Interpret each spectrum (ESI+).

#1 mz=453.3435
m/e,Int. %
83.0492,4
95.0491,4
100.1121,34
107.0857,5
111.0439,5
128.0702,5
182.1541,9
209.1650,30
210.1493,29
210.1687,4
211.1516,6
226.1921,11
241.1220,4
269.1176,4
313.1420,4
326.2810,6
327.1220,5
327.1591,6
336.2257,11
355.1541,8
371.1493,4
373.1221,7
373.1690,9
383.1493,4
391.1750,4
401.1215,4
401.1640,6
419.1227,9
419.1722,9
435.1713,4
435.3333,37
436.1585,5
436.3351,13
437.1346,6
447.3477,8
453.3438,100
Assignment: Low-mass fragments fit 107.0857 C8H11+, 100.1121 C6H14N+, 95.0491 C6H7O+, 83.0492 C5H7O+. Observed at 282 s.

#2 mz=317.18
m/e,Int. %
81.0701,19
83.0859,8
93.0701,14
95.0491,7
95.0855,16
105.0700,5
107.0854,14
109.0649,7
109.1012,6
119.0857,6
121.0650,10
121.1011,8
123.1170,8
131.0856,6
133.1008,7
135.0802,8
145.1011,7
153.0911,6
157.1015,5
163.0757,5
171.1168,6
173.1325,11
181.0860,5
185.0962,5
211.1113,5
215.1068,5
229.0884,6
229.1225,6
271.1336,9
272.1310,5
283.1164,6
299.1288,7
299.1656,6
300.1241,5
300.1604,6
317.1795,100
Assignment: Low-mass fragments fit 157.1015 C12H13+, 123.1170 C9H15+, 121.1011 C9H13+, 119.0857 C9H11+, 109.1012 C8H13+, 109.0649 C7H9O+, 107.0854 C8H11+, 105.0700 C8H9+, 95.0855 C7H11+, 93.0701 C7H9+, 83.0859 C6H11+, 81.0701 C6H9+. Observed at 294 s.

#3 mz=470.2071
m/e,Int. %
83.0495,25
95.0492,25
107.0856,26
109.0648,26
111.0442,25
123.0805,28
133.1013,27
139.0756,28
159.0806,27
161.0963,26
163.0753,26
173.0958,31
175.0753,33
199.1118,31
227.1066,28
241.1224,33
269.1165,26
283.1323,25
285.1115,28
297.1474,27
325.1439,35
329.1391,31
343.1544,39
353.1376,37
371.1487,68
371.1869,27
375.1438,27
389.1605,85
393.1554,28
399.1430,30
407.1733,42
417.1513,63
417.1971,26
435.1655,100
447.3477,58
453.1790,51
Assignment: Low-mass fragments fit 133.1013 C10H13+, 123.0805 C8H11O+, 111.0442 C6H7O2+, 109.0648 C7H9O+, 107.0856 C8H11+, 95.0492 C6H7O+, 83.0495 C5H7O+. Observed at 297 s.

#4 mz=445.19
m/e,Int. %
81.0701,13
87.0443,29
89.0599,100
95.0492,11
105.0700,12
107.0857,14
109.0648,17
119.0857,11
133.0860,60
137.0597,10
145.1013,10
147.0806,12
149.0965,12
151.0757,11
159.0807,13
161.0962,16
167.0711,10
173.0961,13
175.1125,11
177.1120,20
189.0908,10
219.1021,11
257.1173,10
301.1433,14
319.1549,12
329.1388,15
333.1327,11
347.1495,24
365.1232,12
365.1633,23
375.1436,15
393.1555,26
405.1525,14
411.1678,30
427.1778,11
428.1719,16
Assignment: Low-mass fragments fit 167.0711 C9H11O3+, 149.0965 C10H13O+, 145.1013 C11H13+, 133.0860 C6H13O3+, 119.0857 C9H11+, 109.0648 C7H9O+, 107.0857 C8H11+, 105.0700 C8H9+, 95.0492 C6H7O+, 89.0599 C4H9O2+, 87.0443 C4H7O2+, 81.0701 C6H9+. Observed at 304 s.

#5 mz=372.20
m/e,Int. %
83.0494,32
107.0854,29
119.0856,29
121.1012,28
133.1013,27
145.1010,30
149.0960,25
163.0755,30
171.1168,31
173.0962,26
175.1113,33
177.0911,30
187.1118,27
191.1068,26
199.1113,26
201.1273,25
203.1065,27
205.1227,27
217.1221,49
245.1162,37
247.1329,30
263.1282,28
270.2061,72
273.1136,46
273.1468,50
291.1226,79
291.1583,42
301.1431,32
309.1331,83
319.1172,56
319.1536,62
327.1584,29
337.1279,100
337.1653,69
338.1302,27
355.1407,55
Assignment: Low-mass fragments fit 171.1168 C13H15+, 145.1010 C11H13+, 133.1013 C10H13+, 121.1012 C9H13+, 119.0856 C9H11+, 107.0854 C8H11+, 83.0494 C5H7O+. Observed at 309 s.

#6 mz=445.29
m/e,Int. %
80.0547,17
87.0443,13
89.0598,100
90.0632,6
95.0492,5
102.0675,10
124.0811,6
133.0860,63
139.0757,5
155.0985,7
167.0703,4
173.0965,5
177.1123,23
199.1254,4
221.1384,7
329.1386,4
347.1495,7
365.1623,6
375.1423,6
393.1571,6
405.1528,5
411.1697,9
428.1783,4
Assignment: Low-mass fragments fit 133.0860 C6H13O3+, 89.0598 C4H9O2+, 87.0443 C4H7O2+. Observed at 310 s.

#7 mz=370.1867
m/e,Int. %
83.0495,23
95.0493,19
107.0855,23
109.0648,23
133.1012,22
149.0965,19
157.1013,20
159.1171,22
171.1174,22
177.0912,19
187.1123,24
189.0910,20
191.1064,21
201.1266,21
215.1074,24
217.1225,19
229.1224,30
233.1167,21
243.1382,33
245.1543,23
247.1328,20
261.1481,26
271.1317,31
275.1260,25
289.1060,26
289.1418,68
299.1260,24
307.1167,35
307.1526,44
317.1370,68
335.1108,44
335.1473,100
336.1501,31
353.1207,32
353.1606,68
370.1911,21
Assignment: Low-mass fragments fit 171.1174 C13H15+, 159.1171 C12H15+, 157.1013 C12H13+, 149.0965 C10H13O+, 133.1012 C10H13+, 109.0648 C7H9O+, 107.0855 C8H11+, 95.0493 C6H7O+, 83.0495 C5H7O+. Observed at 311 s.

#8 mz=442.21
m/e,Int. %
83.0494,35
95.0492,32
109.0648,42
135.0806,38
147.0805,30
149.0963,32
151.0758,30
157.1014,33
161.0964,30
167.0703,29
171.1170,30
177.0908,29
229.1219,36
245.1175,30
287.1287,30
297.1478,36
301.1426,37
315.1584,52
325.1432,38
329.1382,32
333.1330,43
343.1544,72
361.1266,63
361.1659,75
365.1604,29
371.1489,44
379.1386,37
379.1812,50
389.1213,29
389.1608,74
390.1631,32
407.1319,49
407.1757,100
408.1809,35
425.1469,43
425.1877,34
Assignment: Likely metal adduct ion. Observed at 314 s.

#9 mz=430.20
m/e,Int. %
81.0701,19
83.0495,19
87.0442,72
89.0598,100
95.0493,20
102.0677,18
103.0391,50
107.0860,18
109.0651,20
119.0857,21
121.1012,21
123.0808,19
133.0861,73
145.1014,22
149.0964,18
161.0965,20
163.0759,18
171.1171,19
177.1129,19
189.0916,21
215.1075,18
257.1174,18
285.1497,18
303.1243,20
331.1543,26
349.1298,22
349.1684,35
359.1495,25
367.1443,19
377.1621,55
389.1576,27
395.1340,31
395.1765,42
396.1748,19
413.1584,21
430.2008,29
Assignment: Low-mass fragments fit 171.1171 C13H15+, 149.0964 C10H13O+, 145.1014 C11H13+, 133.0861 C6H13O3+, 123.0808 C8H11O+, 121.1012 C9H13+, 119.0857 C9H11+, 109.0651 C7H9O+, 107.0860 C8H11+, 103.0391 C4H7O3+, 95.0493 C6H7O+, 89.0598 C4H9O2+, 87.0442 C4H7O2+, 83.0495 C5H7O+, 81.0701 C6H9+. Observed at 315 s.

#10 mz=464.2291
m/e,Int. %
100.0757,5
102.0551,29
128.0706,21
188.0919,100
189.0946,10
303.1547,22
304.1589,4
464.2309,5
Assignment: Low-mass fragments fit 128.0706 C6H10NO2+, 102.0551 C4H8NO2+, 100.0757 C5H10NO+. Observed at 316 s.

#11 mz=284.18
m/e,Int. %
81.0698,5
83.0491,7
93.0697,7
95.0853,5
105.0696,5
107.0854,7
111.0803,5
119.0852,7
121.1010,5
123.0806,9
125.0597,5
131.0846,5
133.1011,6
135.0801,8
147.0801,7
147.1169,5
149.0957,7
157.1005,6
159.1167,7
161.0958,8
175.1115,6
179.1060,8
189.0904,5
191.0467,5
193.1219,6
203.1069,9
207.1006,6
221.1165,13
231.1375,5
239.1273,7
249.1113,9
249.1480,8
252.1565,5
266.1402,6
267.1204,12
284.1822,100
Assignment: Low-mass fragments fit 147.1169 C11H15+, 133.1011 C10H13+, 123.0806 C8H11O+, 121.1010 C9H13+, 119.0852 C9H11+, 107.0854 C8H11+, 105.0696 C8H9+, 95.0853 C7H11+, 93.0697 C7H9+, 83.0491 C5H7O+, 81.0698 C6H9+. Observed at 317 s.

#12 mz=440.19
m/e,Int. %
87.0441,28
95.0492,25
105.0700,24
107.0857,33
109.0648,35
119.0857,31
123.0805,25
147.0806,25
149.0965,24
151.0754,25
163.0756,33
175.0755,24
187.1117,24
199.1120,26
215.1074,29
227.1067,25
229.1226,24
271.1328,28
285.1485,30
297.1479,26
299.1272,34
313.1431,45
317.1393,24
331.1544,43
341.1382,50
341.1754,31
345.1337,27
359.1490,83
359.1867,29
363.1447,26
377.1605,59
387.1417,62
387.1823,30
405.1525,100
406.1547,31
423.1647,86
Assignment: Low-mass fragments fit 149.0965 C10H13O+, 123.0805 C8H11O+, 119.0857 C9H11+, 109.0648 C7H9O+, 107.0857 C8H11+, 105.0700 C8H9+, 95.0492 C6H7O+, 87.0441 C4H7O2+. Observed at 317 s.

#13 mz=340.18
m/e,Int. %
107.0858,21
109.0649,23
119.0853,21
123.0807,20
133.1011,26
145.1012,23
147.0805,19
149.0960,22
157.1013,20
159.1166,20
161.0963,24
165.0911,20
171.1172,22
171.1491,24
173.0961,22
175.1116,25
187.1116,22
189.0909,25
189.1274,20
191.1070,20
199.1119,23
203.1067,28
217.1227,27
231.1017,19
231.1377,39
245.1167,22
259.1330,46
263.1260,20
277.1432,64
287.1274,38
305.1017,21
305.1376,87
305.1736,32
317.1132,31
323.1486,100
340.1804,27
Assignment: Reads as calcium adduct ion (CaC16H30NO4+). Observed at 325 s.

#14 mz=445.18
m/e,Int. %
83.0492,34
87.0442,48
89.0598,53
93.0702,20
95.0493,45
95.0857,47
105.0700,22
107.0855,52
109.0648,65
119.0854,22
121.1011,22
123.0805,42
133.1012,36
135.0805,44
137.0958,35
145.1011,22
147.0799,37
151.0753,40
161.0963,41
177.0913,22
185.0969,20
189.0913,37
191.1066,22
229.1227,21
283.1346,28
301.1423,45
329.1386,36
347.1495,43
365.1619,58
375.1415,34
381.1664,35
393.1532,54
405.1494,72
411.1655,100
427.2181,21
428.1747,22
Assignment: Low-mass fragments fit 145.1011 C11H13+, 135.0805 C9H11O+, 133.1012 C10H13+, 123.0805 C8H11O+, 121.1011 C9H13+, 119.0854 C9H11+, 109.0648 C7H9O+, 107.0855 C8H11+, 105.0700 C8H9+, 95.0857 C7H11+, 95.0493 C6H7O+, 93.0702 C7H9+, 89.0598 C4H9O2+, 87.0442 C4H7O2+, 83.0492 C5H7O+. Observed at 340 s.

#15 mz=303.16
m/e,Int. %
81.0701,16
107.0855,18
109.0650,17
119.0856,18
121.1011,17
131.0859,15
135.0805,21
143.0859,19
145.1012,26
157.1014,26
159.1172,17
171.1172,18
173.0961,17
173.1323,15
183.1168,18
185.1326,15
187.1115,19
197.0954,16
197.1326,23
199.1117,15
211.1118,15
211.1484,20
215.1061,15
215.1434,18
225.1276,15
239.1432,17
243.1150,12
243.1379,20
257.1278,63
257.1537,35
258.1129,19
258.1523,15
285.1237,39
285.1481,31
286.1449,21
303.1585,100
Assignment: Low-mass fragments fit 173.1323 C13H17+, 171.1172 C13H15+, 159.1172 C12H15+, 157.1014 C12H13+, 145.1012 C11H13+, 143.0859 C11H11+, 135.0805 C9H11O+, 131.0859 C10H11+, 121.1011 C9H13+, 119.0856 C9H11+, 109.0650 C7H9O+, 107.0855 C8H11+, 81.0701 C6H9+. Observed at 345 s.

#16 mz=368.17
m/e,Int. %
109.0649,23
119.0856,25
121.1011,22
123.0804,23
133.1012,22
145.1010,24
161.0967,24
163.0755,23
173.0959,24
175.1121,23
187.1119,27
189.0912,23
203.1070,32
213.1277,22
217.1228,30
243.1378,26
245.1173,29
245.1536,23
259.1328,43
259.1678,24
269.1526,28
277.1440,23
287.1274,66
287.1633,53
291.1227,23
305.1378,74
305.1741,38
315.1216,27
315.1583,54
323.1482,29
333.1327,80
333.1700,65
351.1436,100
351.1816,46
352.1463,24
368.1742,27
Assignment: Low-mass fragments fit 145.1010 C11H13+, 133.1012 C10H13+, 123.0804 C8H11O+, 121.1011 C9H13+, 119.0856 C9H11+, 109.0649 C7H9O+. Observed at 345 s.

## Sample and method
Source given for the study: environmental samples
Acquired on: Q Exactive
Preparation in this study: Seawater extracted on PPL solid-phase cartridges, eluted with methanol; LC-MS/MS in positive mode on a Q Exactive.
Run details: method: positive mode; material: seawater dissolved organic matter; extract: PPL solid-phase extraction
Title: Marine DOM Hawaii K-Bay Survey
Tags: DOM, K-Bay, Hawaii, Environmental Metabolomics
